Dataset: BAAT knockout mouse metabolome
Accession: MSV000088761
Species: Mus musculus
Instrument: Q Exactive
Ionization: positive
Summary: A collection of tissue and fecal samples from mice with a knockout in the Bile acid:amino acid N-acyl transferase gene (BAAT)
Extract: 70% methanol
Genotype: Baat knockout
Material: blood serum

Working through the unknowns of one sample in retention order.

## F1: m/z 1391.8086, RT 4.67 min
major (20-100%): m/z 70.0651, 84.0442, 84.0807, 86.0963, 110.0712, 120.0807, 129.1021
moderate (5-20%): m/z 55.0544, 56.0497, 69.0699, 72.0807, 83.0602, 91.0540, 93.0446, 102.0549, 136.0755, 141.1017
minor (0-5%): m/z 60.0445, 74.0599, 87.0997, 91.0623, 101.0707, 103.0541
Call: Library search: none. No formula scored well. Fragments with one fitting formula: 86.0963 C5H12N+, 84.0807 C5H10N+, 70.0651 C4H8N+.

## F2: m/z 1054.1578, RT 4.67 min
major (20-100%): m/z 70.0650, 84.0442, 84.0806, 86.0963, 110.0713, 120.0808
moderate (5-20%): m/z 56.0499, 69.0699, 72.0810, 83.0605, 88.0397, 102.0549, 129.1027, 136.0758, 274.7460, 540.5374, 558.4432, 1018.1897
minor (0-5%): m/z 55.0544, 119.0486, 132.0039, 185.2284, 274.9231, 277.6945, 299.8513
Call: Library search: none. No formula scored well. Fragments with one fitting formula: 86.0963 C5H12N+, 84.0806 C5H10N+, 70.0650 C4H8N+.

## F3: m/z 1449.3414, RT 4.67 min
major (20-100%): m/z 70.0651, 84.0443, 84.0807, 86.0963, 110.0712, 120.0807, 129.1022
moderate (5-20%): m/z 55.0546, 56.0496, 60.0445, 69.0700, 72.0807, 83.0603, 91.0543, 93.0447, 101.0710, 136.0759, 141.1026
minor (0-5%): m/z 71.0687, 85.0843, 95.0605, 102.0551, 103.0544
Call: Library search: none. No formula scored well. Fragments with one fitting formula: 86.0963 C5H12N+, 84.0807 C5H10N+, 70.0651 C4H8N+.

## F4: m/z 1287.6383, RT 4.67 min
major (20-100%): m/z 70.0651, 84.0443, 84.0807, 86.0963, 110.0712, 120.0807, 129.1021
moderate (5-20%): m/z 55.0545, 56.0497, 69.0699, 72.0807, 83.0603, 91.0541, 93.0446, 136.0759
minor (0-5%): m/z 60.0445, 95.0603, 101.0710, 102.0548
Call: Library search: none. No formula scored well. Fragments with one fitting formula: 86.0963 C5H12N+, 84.0807 C5H10N+, 70.0651 C4H8N+.

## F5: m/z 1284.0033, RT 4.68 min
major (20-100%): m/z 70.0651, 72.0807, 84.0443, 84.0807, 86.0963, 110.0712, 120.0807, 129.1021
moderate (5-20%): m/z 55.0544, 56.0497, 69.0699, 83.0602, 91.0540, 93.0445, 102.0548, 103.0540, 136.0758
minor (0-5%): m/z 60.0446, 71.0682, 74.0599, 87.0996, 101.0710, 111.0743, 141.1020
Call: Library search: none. No formula scored well. Fragments with one fitting formula: 86.0963 C5H12N+, 84.0807 C5H10N+, 70.0651 C4H8N+.

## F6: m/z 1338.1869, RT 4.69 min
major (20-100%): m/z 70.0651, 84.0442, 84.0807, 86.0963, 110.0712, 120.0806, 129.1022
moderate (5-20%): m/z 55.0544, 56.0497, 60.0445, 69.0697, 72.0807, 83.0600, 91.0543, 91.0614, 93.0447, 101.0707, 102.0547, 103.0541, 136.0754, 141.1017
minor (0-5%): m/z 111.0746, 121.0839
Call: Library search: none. No formula scored well. Fragments with one fitting formula: 86.0963 C5H12N+, 84.0807 C5H10N+, 70.0651 C4H8N+.

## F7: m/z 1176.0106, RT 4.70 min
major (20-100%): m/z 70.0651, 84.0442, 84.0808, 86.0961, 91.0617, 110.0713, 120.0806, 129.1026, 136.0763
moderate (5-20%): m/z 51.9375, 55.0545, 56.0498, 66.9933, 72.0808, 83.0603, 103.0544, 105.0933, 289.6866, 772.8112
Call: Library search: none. No formula scored well. Fragments with one fitting formula: 120.0806 C8H10N+, 84.0808 C5H10N+, 70.0651 C4H8N+.

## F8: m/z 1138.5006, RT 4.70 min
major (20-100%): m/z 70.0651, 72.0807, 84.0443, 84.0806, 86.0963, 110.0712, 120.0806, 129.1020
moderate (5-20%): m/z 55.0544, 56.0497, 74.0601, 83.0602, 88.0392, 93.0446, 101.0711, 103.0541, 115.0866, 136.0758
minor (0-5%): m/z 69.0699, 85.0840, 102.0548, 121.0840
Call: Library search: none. No formula scored well. Fragments with one fitting formula: 120.0806 C8H10N+, 84.0806 C5H10N+, 70.0651 C4H8N+.

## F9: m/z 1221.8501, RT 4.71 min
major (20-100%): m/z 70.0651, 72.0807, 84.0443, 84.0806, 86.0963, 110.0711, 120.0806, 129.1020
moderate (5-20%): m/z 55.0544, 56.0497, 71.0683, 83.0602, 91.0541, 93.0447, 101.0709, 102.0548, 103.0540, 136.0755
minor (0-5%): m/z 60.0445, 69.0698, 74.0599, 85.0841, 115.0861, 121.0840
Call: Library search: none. No formula scored well. Fragments with one fitting formula: 120.0806 C8H10N+, 84.0806 C5H10N+, 70.0651 C4H8N+.

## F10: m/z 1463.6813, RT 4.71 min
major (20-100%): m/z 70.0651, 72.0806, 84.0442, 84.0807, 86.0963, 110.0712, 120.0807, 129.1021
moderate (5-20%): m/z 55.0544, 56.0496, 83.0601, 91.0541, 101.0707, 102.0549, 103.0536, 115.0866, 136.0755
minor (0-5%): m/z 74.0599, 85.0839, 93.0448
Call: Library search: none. No formula scored well. Fragments with one fitting formula: 110.0712 C5H8N3+, 84.0807 C5H10N+, 70.0651 C4H8N+.

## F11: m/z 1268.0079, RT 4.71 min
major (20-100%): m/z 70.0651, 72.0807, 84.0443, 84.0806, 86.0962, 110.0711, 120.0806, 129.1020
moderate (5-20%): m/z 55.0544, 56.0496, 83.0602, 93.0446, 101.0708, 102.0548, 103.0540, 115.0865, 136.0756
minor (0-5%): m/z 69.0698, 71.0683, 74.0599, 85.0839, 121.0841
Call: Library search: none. No formula scored well. Fragments with one fitting formula: 120.0806 C8H10N+, 84.0806 C5H10N+, 70.0651 C4H8N+.

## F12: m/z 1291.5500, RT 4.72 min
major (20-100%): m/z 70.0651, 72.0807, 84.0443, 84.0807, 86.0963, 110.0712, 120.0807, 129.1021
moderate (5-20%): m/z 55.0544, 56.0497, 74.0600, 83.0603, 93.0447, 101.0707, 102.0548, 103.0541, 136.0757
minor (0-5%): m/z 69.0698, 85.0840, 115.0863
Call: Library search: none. No formula scored well. Fragments with one fitting formula: 86.0963 C5H12N+, 84.0807 C5H10N+, 70.0651 C4H8N+.

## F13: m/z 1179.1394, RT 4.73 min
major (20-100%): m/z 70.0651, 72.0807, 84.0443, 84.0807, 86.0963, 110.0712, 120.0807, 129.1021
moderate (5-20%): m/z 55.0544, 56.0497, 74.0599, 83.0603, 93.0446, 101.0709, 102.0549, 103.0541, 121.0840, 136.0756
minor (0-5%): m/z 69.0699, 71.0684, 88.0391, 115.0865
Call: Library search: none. No formula scored well. Fragments with one fitting formula: 120.0807 C8H10N+, 84.0807 C5H10N+, 70.0651 C4H8N+.

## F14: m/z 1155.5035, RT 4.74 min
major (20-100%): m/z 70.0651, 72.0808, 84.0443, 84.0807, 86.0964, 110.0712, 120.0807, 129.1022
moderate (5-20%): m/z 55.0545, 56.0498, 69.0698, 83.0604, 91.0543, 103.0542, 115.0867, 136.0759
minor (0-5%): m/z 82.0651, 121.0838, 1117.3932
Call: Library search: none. No formula scored well. Fragments with one fitting formula: 120.0807 C8H10N+, 84.0807 C5H10N+, 70.0651 C4H8N+.

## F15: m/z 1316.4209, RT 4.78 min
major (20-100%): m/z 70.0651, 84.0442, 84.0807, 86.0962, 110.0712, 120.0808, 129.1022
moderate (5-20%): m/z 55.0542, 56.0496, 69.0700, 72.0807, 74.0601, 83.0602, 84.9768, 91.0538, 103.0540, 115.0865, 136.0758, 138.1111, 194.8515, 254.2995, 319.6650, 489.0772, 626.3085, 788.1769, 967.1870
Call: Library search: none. No formula scored well. Fragments with one fitting formula: 120.0808 C8H10N+, 84.0807 C5H10N+, 70.0651 C4H8N+.

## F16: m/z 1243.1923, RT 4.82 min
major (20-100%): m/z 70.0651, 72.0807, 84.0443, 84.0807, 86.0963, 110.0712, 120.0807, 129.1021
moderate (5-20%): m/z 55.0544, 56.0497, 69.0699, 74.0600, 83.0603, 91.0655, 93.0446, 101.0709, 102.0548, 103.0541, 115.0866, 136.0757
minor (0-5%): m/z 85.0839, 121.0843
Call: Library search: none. No formula scored well. Fragments with one fitting formula: 86.0963 C5H12N+, 84.0807 C5H10N+, 70.0651 C4H8N+.
